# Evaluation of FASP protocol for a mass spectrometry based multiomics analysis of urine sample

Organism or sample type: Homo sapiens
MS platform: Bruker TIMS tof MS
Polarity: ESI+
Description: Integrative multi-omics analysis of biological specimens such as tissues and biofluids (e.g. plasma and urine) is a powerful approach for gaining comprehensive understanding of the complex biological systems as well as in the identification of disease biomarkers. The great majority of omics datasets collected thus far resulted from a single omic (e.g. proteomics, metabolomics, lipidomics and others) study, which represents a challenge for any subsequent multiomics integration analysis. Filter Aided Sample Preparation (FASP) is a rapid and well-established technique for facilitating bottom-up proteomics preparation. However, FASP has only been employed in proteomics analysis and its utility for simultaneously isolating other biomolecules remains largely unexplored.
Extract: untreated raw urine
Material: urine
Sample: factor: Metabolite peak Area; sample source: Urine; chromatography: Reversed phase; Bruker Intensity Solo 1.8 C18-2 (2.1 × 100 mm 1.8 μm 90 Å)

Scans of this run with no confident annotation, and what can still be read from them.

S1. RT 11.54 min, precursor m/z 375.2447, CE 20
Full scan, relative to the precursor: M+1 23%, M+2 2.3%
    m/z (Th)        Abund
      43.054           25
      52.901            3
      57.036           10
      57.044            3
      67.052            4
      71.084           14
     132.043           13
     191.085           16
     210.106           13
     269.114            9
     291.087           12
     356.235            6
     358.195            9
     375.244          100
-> Formula candidates: C22H35N2OS+ (45% of fragment height). By mass alone: 71.084 C5H11+, 57.044 C2H5N2+, 43.054 C3H7+.

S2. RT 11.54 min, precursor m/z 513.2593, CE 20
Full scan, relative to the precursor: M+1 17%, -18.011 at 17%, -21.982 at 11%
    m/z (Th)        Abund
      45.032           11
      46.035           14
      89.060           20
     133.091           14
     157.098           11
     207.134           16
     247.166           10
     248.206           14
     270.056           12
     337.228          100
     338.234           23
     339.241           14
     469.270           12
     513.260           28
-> Mass differences fit CO2 to 469.270, C6H8O6 to 337.228. By mass alone: 89.060 C4H9O2+, 45.032 C2H5O+. Commonly read as 89.060 (polyethylene glycol unit), though other structures fit.

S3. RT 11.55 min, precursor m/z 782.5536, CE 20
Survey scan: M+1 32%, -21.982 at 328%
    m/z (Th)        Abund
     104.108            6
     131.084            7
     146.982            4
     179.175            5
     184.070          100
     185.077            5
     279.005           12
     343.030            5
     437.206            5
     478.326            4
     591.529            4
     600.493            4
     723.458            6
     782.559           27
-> Tentative composition C42H82NNaO8P+. This scan alone may not settle the call.
Assigned peaks: 104.108: C5H14NO+ | 782.559: C42H82NNaO8P+ precursor

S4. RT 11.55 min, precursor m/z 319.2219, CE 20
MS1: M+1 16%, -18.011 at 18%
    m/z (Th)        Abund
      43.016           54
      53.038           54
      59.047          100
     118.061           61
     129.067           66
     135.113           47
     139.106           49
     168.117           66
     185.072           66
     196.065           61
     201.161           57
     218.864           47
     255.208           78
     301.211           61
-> The ion is C20H31O3+. This scan alone may not settle the call.

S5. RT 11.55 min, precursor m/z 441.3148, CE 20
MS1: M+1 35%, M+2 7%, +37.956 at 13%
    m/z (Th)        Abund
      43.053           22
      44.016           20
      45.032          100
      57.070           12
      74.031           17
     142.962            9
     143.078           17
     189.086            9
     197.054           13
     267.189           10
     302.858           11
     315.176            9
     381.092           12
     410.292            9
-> By mass alone: 57.070 C4H9+, 45.032 C2H5O+, 43.053 C3H7+.

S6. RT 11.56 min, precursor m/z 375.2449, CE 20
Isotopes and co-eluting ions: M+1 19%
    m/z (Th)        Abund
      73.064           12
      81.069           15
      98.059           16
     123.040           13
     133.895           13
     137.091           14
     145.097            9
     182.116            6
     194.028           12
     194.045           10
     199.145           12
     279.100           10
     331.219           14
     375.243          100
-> Formula candidates: C18H35N2O6+ (62% of fragment height).

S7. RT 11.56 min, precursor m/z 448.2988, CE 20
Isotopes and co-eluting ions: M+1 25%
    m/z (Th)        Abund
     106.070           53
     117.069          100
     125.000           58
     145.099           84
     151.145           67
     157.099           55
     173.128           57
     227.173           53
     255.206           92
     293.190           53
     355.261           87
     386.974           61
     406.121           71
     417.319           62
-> Tentative composition C26H42NO5+. This scan alone may not settle the call. Some main peaks are unassigned, so the spectrum may be mixed.

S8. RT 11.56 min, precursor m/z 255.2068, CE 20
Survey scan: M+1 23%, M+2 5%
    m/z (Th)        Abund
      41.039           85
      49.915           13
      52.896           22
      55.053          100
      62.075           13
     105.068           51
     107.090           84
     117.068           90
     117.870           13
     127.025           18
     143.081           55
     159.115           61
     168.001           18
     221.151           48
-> Formula candidates: C19H27+ (42% of fragment height); C14H27N2O2+ (48% of fragment height). By mass alone: 55.053 C4H7+, 41.039 C3H5+.

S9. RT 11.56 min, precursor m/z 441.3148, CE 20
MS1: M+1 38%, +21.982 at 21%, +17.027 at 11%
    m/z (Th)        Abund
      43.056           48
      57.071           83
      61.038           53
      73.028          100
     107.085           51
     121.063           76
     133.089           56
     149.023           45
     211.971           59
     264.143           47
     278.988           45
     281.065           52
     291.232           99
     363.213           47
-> By mass alone: 73.028 C3H5O2+, 57.071 C4H9+.

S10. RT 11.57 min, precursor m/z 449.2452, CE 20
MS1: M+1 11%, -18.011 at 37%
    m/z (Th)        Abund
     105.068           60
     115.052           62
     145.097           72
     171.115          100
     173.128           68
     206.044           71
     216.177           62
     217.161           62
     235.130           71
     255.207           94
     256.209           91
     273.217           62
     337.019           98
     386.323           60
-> Tentative composition C25H37O7+. This scan alone may not settle the call.

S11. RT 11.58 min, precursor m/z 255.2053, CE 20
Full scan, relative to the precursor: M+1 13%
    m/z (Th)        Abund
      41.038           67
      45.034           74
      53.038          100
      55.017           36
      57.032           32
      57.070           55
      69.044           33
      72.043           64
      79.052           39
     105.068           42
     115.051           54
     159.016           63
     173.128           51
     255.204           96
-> Formula candidates: C14H27N2O2+ (84% of fragment height). Under C14H27N2O2+: fragments: 173.128 C8H17N2O2+, 115.051 C4H7N2O2+, 105.068 C8H9+, 79.052 C6H7+, 72.043 C3H6NO+, 69.044 C3H5N2+, 57.070 C4H9+, 57.032 C3H5O+, 55.017 C3H3O+, 53.038 C4H5+, 45.034 C2H5O+, 41.038 C3H5+.

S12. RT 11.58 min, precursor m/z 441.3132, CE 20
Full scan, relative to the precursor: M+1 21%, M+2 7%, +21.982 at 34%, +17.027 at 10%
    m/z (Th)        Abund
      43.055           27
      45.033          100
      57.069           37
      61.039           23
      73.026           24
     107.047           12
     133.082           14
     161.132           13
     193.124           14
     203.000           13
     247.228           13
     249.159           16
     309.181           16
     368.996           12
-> By mass alone: 57.069 C4H9+, 45.033 C2H5O+, 43.055 C3H7+.

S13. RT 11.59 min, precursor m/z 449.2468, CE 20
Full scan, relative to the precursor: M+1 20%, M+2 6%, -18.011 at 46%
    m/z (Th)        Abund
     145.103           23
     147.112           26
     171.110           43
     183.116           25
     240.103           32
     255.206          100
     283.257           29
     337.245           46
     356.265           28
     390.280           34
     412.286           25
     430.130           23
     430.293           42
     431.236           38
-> Tentative composition C25H37O7+. This scan alone may not settle the call. Some main peaks are unassigned, so the spectrum may be mixed.

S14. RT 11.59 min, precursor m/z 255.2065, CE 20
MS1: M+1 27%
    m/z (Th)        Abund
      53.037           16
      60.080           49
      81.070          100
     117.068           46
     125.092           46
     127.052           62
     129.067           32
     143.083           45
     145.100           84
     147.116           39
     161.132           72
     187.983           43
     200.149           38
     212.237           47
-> Formula candidates: C14H27N2O2+ (60% of fragment height). By mass alone: 81.070 C6H9+, 60.080 C3H10N+.

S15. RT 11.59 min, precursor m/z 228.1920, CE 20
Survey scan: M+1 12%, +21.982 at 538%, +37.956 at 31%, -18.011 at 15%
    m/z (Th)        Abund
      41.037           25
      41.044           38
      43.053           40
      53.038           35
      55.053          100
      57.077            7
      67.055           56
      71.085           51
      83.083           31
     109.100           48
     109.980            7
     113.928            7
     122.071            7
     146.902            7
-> The ion is C13H26NO2+. This scan alone may not settle the call.
Assigned peaks: 41.037: C3H5+ | 43.053: C3H7+ | 53.038: C4H5+ | 55.053: C4H7+ | 67.055: C5H7+ | 71.085: C5H11+ | 83.083: C6H11+ | 109.100: C8H13+
